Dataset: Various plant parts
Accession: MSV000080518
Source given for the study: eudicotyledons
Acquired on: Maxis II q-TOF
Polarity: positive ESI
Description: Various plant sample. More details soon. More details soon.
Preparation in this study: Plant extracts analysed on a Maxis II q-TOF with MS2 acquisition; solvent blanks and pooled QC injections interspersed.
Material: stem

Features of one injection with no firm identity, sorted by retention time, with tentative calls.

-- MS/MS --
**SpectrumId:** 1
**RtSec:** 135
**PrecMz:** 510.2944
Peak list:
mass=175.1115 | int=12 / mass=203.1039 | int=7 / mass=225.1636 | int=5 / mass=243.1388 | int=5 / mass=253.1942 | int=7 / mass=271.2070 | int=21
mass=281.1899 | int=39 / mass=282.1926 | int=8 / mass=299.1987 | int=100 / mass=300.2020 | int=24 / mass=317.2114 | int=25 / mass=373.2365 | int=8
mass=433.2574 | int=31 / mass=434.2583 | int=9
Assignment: Formula candidates: C27H45NO6P+ (score 0.12, explains 100%).

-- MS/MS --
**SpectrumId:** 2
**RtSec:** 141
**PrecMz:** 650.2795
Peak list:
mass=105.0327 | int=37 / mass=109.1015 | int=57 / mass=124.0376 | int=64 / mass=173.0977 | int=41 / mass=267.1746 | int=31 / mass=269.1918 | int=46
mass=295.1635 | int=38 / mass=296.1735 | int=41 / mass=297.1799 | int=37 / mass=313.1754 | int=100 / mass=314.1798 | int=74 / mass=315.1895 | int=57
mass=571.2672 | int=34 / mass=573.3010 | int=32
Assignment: Low-mass fragments fit 109.1015 C8H13+.

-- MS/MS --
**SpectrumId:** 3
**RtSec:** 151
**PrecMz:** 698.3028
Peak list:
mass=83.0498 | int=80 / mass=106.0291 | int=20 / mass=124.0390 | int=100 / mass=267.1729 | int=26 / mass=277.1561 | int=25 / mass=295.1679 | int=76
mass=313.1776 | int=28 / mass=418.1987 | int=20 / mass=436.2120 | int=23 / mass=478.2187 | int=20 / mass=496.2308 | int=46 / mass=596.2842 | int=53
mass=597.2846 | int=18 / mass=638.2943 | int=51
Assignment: Formula candidates: C33H48NO15+ (score 0.23, explains 100%).
